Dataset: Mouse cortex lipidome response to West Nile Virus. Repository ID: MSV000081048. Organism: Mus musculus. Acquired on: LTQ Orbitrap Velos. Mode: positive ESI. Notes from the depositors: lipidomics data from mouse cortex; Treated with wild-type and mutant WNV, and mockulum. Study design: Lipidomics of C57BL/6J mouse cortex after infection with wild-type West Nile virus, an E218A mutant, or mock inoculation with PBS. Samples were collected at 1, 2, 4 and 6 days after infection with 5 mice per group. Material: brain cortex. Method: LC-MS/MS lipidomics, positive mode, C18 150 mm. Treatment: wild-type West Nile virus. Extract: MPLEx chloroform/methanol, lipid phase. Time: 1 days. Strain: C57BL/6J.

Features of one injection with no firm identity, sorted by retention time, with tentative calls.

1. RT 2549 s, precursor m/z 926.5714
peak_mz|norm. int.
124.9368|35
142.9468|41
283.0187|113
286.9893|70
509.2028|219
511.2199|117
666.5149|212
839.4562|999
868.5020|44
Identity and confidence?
Tentative composition C49H85NO13P+. This ion alone may not settle the call.

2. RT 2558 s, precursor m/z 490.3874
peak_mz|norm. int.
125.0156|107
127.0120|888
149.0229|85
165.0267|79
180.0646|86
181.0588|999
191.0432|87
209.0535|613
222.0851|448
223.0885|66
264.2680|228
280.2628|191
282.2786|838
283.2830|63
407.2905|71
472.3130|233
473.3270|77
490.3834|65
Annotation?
Tentative composition C30H52NO4+. This scan alone may not settle the call. Much of the strong signal is not assigned to this ion.

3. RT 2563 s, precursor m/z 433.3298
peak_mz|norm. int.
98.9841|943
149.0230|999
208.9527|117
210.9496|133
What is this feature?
Tentative composition C27H45O4+. Much of the strong signal is not assigned to this ion.

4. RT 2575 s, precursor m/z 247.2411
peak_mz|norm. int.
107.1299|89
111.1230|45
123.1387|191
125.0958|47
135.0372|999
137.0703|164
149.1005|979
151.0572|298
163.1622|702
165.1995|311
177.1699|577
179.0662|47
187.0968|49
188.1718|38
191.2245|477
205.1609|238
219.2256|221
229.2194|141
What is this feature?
Composition C18H31+; not identified further. This scan alone may not settle the call. Much of the strong signal is not assigned to this ion.

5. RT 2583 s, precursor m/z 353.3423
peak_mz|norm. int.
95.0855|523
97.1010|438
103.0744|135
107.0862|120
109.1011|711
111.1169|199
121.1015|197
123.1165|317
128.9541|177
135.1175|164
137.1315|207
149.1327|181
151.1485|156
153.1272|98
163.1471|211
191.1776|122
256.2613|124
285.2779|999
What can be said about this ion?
C23H45O2+; most likely C23H44O2 as [M+H]+. No structure assigned. Confidence 0.87.
Peaks: 95.0855 C7H11+; 97.1010 C7H13+; 103.0744 C5H11O2+; 107.0862 C8H11+; 109.1011 C8H13+; 111.1169 C8H15+; 121.1015 C9H13+; 123.1165 C9H15+; 135.1175 C10H15+; 137.1315 C10H17+; 149.1327 C11H17+; 151.1485 C11H19+; 153.1272 C10H17O+; 163.1471 C12H19+; 285.2779 C18H37O2+

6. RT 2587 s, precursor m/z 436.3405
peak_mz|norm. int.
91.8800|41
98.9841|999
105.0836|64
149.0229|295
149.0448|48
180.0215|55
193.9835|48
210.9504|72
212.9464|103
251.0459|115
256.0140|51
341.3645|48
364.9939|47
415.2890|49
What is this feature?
Tentative composition C26H46NO4+. Much of the strong signal is not assigned to this ion.

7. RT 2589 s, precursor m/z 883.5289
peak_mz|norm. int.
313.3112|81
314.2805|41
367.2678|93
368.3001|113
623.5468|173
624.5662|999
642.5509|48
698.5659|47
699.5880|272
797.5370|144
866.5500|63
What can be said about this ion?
Probably PI 38:6, C47H79O13P, as [M+H]+. This scan alone may not settle the call. Confidence 0.85.
Peaks: 367.2678 C18H39O7+

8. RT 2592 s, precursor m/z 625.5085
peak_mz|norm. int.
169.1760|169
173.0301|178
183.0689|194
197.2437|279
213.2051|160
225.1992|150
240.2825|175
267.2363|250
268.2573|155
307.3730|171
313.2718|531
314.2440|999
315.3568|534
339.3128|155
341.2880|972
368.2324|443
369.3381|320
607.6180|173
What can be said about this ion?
Tentative composition C41H67O4+. What was isolated is the M+2 isotope of that ion.

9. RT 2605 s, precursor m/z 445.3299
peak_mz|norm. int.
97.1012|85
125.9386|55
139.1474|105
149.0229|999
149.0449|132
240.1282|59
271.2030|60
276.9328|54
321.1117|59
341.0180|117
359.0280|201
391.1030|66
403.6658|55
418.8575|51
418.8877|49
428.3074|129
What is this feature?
Low-mass fragments fit 139.1474 C10H19+, 97.1012 C7H13+.

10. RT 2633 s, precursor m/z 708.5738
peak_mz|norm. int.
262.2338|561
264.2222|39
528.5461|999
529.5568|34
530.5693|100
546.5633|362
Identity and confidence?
Composition C42H78NO7+; not identified further. This scan alone may not settle the call.

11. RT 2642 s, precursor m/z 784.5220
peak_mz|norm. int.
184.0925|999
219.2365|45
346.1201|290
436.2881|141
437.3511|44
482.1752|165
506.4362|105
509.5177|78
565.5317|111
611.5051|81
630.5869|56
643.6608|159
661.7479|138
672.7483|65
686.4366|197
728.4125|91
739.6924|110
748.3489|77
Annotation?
C48H70N3O6+; most likely C48H69N3O6 as [M+H]+. No structure assigned. This ion alone may not settle the call. Confidence 0.70.
Peaks: 184.0925 C4H14N3O5+; 346.1201 C22H18O4+•; 436.2881 C31H36N2+•; 437.3511 C29H45N2O+; 506.4362 C35H56NO+

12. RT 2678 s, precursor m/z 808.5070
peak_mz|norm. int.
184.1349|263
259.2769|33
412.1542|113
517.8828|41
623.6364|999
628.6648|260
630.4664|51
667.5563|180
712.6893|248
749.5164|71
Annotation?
Tentative composition C44H75NO10P+. This scan alone may not settle the call. Much of the strong signal is not assigned to this ion.

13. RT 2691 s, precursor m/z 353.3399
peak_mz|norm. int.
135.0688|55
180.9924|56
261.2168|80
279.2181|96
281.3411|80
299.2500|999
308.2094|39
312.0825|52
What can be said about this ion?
Tentative composition C23H45O2+. This scan alone may not settle the call. Much of the strong signal is not assigned to this ion.

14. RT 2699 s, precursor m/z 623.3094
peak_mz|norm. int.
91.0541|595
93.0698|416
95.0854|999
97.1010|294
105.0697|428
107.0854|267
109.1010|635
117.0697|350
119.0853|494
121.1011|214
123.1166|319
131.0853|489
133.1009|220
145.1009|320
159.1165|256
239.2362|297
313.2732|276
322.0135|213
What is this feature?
Low-mass fragments fit 159.1165 C12H15+, 145.1009 C11H13+, 133.1009 C10H13+, 131.0853 C10H11+, 123.1166 C9H15+, 121.1011 C9H13+, 119.0853 C9H11+, 117.0697 C9H9+, 109.1010 C8H13+, 107.0854 C8H11+, 105.0697 C8H9+, 97.1010 C7H13+, 95.0854 C7H11+, 93.0698 C7H9+, 91.0541 C7H7+. Often a marker: 91.0541 (benzyl or tropylium); isomers are possible. Candidate ion formulas, none certain: C25H51O17+, score 0.47.

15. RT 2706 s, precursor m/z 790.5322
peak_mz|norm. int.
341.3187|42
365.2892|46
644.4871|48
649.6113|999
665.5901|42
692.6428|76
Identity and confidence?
Tentative composition C45H77NO8P+. This scan alone may not settle the call. Much of the strong signal is not assigned to this ion.
